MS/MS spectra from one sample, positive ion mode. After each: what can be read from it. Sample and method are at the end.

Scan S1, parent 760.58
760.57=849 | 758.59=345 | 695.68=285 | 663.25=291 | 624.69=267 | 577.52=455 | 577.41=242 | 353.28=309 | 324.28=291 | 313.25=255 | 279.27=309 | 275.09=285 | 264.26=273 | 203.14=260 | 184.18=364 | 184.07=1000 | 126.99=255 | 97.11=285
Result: Probably PC 34:1, C42H82NO8P, as [M+H]+. Elutes at 47.9 min.

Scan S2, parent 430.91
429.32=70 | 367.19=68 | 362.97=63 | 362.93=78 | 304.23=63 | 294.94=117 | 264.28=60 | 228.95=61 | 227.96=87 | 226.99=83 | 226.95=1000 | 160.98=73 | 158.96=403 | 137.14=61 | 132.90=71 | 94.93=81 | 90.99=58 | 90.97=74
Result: Reads as inorganic or metal-containing ion. Elutes at 47.0 min.

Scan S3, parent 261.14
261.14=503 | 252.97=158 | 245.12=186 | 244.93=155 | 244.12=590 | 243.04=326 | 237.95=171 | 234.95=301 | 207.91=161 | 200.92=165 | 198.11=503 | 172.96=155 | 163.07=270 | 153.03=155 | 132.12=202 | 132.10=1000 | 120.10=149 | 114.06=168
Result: Best ion formula, uncertain: C11H21N2O5+. Elutes at 15.3 min.

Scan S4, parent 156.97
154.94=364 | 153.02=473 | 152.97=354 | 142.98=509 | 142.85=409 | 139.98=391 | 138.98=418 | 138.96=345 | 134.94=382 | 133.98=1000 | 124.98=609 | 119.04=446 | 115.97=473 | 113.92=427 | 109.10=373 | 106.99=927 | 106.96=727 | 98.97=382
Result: Reads as inorganic or metal-containing ion. Elutes at 19.6 min.

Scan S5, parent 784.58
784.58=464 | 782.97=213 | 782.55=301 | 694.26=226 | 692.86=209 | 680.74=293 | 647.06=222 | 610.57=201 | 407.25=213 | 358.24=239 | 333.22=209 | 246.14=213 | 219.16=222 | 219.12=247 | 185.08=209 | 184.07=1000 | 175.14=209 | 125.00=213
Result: Likely formula C44H82NO8P ([M+H]+, ion C44H83NO8P+). Elutes at 28.9 min.

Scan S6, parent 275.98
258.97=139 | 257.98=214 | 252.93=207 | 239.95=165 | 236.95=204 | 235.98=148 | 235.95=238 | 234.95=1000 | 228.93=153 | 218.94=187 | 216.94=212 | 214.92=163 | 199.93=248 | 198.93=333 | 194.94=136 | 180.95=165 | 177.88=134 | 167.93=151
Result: Reads as inorganic or metal-containing ion. Elutes at 48.0 min.

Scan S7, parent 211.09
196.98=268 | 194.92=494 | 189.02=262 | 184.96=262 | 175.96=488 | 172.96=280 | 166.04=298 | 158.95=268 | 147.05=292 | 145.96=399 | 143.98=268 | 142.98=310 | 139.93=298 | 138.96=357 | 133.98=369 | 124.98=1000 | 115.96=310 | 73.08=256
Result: Best ion formula, uncertain: C9H16NaO4+. Another ion of the same compound would help confirm this. Elutes at 20.3 min.

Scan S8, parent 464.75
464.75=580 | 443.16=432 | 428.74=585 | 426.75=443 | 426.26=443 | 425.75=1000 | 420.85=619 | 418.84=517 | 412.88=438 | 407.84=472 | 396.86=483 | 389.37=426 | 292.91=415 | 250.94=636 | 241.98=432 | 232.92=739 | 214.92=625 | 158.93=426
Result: Reads as inorganic or metal-containing ion. Elutes at 47.6 min.

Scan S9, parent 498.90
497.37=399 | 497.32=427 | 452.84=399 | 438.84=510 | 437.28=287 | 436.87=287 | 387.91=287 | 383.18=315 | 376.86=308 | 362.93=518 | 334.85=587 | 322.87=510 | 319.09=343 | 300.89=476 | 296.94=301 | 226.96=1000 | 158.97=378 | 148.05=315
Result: Reads as inorganic or metal-containing ion. Elutes at 47.5 min.

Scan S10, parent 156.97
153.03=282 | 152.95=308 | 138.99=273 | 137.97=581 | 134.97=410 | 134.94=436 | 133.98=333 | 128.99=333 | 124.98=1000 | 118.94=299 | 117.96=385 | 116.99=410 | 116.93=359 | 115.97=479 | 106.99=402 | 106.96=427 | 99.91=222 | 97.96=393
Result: Reads as inorganic or metal-containing ion. Elutes at 23.4 min.

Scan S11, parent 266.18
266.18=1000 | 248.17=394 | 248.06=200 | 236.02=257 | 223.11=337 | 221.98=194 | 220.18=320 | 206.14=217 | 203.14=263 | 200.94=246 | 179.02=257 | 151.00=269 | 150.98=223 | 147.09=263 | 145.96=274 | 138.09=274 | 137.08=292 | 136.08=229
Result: Best ion formula, uncertain: C15H24NO3+. Elutes at 28.6 min.

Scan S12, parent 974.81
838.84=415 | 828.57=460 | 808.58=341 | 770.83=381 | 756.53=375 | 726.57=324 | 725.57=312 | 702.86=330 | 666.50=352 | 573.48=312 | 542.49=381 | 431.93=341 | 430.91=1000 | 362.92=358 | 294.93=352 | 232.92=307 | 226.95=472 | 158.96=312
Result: Best ion formula, uncertain: C63H108NO6+. Elutes at 47.0 min.

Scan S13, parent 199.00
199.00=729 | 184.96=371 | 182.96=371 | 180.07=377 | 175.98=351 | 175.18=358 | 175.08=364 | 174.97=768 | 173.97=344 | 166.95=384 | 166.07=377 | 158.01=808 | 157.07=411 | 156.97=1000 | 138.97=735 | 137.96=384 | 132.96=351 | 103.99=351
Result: Reads as inorganic or metal-containing ion. Elutes at 25.5 min.

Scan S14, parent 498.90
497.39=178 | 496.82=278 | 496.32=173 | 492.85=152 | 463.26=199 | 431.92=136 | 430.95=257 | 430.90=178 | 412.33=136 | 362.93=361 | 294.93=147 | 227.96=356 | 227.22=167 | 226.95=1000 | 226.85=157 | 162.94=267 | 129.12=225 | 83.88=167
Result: Reads as inorganic or metal-containing ion. Elutes at 46.8 min.

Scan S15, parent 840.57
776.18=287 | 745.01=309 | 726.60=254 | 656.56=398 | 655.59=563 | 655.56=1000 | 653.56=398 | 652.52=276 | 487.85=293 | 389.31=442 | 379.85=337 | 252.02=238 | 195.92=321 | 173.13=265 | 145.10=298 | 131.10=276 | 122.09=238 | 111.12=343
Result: Probably PS 40:4, C46H82NO10P, as [M+H]+. Elutes at 47.7 min.

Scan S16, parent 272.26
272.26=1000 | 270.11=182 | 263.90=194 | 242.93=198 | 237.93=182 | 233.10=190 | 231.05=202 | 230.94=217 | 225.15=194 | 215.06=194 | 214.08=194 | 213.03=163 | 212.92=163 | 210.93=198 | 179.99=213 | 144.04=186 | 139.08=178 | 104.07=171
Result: Best ion formula, uncertain: C16H34NO2+. Elutes at 26.9 min.

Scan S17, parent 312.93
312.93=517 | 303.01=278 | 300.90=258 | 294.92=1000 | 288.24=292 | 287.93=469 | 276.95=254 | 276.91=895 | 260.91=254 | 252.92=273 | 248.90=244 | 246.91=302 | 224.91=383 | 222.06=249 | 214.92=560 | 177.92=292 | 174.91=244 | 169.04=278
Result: Reads as inorganic or metal-containing ion. Elutes at 47.8 min.

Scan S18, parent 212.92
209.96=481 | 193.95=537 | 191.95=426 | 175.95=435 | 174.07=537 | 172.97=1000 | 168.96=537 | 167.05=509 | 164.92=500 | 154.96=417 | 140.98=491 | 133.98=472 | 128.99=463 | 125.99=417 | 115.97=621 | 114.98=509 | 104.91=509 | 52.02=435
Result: Reads as inorganic or metal-containing ion. Elutes at 19.2 min.

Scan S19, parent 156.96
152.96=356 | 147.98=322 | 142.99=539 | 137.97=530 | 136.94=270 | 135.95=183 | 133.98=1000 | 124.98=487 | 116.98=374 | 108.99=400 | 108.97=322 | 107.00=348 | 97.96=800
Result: Reads as inorganic or metal-containing ion. Elutes at 24.6 min.

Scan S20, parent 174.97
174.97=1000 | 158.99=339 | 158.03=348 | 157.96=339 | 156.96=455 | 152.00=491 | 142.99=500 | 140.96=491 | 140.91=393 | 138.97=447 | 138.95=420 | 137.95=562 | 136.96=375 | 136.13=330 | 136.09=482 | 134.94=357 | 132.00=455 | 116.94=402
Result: Reads as inorganic or metal-containing ion. Elutes at 27.8 min.

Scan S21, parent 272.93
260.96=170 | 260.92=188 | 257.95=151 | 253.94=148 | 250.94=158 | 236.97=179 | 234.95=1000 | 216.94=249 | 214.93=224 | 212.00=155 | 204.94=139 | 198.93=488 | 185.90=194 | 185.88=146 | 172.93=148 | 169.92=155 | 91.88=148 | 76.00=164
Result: Reads as inorganic or metal-containing ion. Elutes at 48.6 min.

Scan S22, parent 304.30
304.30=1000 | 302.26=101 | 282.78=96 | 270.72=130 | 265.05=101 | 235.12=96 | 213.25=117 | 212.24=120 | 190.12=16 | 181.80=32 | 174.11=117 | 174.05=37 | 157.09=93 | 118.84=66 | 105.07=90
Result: Best ion formula, uncertain: C21H38N+. This scan alone may not settle the call. Elutes at 40.6 min.

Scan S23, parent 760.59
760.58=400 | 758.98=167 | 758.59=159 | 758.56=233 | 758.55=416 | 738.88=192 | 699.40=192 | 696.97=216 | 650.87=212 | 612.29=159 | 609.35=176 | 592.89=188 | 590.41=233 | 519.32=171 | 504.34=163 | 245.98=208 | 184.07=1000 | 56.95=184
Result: Probably PC 34:1, C42H82NO8P, as [M+H]+. Elutes at 25.2 min.

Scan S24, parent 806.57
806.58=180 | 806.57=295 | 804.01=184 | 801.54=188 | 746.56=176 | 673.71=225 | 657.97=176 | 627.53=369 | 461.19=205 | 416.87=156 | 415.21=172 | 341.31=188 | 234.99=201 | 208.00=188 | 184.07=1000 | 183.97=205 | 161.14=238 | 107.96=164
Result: Best ion formula, uncertain: C46H81NO8P+. Elutes at 47.9 min.

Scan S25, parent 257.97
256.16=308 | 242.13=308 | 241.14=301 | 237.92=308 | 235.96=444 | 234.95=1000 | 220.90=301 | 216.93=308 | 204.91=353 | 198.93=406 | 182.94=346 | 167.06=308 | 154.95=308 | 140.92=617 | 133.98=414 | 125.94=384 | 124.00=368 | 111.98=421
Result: Reads as inorganic or metal-containing ion. Elutes at 17.5 min.

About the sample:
Organism or sample type: Mus musculus
Mass spectrometer: maXis
Study design: Mass spectrometry of mouse samples from a maternal immune stimulation model of autism. Samples cover feces, intestine, cecum, brain and serum, plus plant feed and control runs.
Material: serum
Data set: Autism MIA mouse model 20140808
